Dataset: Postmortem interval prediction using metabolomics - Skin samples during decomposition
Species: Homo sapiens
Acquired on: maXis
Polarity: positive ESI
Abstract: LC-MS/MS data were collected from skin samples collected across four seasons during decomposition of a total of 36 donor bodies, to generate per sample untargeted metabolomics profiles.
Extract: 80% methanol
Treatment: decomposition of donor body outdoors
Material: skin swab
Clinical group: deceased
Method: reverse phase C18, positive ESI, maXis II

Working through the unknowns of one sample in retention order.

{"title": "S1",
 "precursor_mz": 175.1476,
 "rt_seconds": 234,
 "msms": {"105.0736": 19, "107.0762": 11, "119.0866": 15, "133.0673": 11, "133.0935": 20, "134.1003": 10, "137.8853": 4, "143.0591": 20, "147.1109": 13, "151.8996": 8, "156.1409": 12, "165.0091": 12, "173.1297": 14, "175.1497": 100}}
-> Ion formula probably C13H19+. Another ion of the same compound would help confirm this.

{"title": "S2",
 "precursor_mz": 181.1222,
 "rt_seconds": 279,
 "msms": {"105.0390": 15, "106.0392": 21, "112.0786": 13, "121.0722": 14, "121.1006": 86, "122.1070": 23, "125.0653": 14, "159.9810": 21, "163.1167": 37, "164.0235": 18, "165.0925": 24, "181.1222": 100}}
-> Ion formula probably C11H17O2+.

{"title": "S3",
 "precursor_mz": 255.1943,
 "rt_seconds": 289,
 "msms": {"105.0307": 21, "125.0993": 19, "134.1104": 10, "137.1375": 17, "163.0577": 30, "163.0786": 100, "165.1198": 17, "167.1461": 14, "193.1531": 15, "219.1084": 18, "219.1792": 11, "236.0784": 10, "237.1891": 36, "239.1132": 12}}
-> Ion formula probably C15H27O3+. Another ion of the same compound would help confirm this. Some main peaks are unassigned, so the spectrum may be mixed.

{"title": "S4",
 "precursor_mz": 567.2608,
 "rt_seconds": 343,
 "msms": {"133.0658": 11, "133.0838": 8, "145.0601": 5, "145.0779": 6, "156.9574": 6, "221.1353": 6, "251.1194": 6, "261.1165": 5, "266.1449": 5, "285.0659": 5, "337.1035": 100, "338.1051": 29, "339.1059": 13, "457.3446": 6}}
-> No formula scored well. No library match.

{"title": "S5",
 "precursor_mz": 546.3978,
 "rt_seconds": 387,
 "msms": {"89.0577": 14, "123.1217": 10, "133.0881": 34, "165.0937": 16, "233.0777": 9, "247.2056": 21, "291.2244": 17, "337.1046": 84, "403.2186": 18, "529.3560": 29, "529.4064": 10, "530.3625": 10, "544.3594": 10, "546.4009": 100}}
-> Ion formula probably C29H56NO8+.

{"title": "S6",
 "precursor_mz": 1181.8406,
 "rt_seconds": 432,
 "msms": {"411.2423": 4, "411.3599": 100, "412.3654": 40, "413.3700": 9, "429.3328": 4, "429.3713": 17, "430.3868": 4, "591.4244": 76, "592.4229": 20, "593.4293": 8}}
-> The ion is C70H117O14+. Some main peaks are unassigned, so the spectrum may be mixed.

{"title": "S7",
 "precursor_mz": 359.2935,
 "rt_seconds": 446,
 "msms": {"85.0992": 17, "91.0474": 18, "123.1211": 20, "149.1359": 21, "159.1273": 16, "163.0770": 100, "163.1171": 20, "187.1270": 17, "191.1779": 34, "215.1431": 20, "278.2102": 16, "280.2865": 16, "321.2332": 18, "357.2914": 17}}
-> Ion formula probably C24H39O2+. Some main peaks are unassigned, so the spectrum may be mixed.
